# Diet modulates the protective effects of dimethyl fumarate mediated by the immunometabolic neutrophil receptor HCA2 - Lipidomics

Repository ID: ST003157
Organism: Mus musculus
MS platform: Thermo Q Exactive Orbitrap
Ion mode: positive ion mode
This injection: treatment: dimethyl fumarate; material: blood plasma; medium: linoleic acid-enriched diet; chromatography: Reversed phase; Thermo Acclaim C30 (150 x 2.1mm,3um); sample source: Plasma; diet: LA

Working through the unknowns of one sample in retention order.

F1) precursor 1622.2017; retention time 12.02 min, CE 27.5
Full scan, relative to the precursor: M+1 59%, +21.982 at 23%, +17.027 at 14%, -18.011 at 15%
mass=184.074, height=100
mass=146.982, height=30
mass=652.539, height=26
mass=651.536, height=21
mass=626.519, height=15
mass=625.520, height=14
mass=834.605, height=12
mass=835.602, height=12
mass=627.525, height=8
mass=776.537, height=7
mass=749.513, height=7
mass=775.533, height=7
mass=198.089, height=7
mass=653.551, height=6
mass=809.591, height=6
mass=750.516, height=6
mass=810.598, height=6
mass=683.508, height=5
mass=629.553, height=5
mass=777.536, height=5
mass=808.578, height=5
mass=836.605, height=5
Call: Tentative composition C90H172N2NaO16P2+.
Peak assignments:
146.982 = C2H5NaO4P+

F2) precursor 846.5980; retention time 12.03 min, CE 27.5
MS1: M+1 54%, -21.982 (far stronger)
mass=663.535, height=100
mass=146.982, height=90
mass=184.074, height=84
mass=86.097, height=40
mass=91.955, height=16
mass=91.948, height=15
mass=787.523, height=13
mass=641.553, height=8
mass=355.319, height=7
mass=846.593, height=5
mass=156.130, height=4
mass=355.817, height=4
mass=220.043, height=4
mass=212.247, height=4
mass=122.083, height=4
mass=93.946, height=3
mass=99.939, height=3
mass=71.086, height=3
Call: Tentative composition C47H86NNaO8P+.
Peak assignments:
86.097 = C5H12N+
146.982 = C2H5NaO4P+
355.319 = C22H43O3+
787.523 = C44H77NaO8P+ loss of C3H9N
846.593 = precursor

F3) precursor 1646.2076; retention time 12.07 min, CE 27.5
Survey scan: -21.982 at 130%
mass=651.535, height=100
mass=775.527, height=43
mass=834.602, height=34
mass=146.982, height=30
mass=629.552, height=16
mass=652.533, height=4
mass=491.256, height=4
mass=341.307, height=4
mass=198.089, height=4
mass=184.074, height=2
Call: Tentative composition C92H172N2NaO16P2+. This ion alone may not settle the call. Much of the strong signal is not assigned to this ion.

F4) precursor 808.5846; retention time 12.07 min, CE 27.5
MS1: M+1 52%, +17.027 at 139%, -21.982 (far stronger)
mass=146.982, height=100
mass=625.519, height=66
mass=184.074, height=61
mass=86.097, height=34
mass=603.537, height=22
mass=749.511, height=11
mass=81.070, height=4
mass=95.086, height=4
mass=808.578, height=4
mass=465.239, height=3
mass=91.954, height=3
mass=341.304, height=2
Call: Tentative composition C44H84NNaO8P+. Likely class: Glycerophospholipids.
Peak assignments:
81.070 = C6H9+
86.097 = C5H12N+
95.086 = C7H11+
146.982 = C2H5NaO4P+
749.511 = C41H75NaO8P+ loss of C3H9N
808.578 = precursor

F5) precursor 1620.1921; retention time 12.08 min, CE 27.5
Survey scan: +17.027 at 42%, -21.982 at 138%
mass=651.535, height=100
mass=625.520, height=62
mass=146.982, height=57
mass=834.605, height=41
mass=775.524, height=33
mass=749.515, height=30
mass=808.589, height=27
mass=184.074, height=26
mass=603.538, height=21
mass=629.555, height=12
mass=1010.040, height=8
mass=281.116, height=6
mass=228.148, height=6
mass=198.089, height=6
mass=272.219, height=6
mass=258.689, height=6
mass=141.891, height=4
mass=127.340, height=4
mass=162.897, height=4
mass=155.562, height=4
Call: Tentative composition C92H169N2O16P2+. This ion alone may not settle the call. Much of the strong signal is not assigned to this ion.

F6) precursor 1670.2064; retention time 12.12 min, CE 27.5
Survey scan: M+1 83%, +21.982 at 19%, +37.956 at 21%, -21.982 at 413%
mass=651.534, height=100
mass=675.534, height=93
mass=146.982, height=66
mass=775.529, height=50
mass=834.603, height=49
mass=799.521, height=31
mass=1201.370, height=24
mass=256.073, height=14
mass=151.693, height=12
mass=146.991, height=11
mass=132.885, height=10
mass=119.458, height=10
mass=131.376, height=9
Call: Composition C94H172N2NaO16P2+; not identified further. This ion alone may not settle the call. Much of the strong signal is not assigned to this ion.

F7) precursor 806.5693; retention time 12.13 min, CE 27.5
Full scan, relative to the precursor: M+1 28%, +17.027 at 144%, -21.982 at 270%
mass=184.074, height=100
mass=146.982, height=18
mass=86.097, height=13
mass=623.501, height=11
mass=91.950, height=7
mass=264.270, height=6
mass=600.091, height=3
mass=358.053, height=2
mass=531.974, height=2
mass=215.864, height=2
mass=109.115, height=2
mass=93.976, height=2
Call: C46H81NO8P+; most likely C46H80NO8P as [M+H]+. No structure assigned. Likely class: Glycerophospholipids.
Peak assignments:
86.097 = C5H12N+
184.074 = C5H15NO4P+
264.270 = C18H34N+

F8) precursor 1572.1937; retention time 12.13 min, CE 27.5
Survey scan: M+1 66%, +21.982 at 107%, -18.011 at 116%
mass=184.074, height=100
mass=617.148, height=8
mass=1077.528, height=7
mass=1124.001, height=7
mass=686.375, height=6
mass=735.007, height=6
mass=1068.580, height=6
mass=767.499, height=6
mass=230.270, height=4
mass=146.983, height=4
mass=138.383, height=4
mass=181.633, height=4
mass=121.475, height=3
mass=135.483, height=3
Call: Likely the lipid PC 36:2 (C44H84NO8P, [2M+H]+). This ion alone may not settle the call.
Peak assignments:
184.074 = C5H15NO4P+

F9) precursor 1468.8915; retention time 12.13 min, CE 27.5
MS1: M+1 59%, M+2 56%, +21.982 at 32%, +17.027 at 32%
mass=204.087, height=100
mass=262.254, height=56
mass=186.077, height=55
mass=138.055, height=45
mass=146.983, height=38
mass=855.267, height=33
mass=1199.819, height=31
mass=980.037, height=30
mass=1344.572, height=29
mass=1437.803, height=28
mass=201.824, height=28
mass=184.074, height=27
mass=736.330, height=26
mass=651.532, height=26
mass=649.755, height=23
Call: Tentative composition C72H130N3O27+. A better scan would help confirm this.
Peak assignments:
138.055 = C7H8NO2+
186.077 = C8H12NO4+
204.087 = C8H14NO5+
262.254 = C18H32N+
Chance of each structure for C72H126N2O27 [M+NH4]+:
0.07 Fuc-GA1 d20:1/18:3, CCC=CCC=CCC=CCCCCCCCCCC(=O)NC(COC1OC(CO)C(OC2OC(CO)C(OC3OC(CO)C(O)C(OC4OC(CO)C(O)C(O)C4OC4OC(C)C(O)C(O)C4O)C3NC(C)=O)C(O)C2O)C(O)C1O)C(O)C=CCCCCCCCCCCCCCCC
0.03 Fuc-GA1 d20:1/20:3, CCCCCC=CCC=CCC=CCCCCCCC(=O)NC(COC1OC(CO)C(OC2OC(CO)C(OC3OC(CO)C(O)C(OC4OC(CO)C(O)C(O)C4OC4OC(C)C(O)C(O)C4O)C3NC(C)=O)C(O)C2O)C(O)C1O)C(O)C=CCCCCCCCCCCCCCCC
0.03 Fuc-GA1 d20:0/20:4, CCC=CCC=CCC=CCC=CCCCCCCC(=O)NC(COC1OC(CO)C(OC2OC(CO)C(OC3OC(CO)C(O)C(OC4OC(CO)C(O)C(O)C4OC4OC(C)C(O)C(O)C4O)C3NC(C)=O)C(O)C2O)C(O)C1O)C(O)CCCCCCCCCCCCCCCCC
0.87 something else

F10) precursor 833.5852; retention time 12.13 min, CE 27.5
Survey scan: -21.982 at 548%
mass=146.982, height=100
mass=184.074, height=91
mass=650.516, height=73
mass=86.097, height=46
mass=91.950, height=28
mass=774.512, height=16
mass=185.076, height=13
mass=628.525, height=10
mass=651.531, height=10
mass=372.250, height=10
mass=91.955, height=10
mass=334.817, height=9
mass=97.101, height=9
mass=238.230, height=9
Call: Composition C46H84NNaO8P+; not identified further. Likely class: Glycerophospholipids. The selected precursor is its M+1 isotope peak.

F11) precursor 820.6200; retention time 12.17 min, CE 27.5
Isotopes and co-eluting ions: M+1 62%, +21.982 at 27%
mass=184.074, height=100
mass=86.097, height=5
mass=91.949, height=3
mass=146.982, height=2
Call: C48H87NO7P+; most likely C48H86NO7P as [M+H]+. No structure assigned. Likely class: Glycerophospholipids.
Peak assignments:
86.097 = C5H12N+
184.074 = C5H15NO4P+

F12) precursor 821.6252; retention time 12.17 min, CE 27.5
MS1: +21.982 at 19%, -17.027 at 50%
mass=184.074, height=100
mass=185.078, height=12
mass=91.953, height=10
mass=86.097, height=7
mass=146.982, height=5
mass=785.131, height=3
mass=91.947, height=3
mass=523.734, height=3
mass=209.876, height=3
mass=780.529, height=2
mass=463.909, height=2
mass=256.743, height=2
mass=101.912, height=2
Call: Likely the lipid PC O-40:6 (C48H86NO7P, [M+H]+). The selected precursor is its M+1 isotope peak.

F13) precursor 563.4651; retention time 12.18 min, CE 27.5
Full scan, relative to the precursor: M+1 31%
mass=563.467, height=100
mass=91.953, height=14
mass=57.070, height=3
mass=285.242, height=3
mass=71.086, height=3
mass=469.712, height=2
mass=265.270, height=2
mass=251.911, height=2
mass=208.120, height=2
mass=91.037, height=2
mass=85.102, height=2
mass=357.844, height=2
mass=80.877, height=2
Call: Small ions: 85.102 C6H13+, 71.086 C5H11+, 57.070 C4H9+. Formula: undetermined. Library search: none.

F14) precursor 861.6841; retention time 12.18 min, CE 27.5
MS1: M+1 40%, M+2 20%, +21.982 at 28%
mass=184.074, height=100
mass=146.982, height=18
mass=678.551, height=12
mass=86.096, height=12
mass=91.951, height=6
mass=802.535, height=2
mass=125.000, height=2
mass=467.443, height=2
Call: Likely the lipid SM 46:6;O2 (C51H93N2O6P, [M+H]+).
Peak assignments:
86.096 = C5H12N+
184.074 = C5H15NO4P+

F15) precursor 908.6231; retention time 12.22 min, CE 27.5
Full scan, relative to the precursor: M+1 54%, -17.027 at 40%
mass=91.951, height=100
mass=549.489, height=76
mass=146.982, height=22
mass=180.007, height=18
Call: Tentative composition C47H91NO13P+. This ion alone may not settle the call. Much of the strong signal is not assigned to this ion.
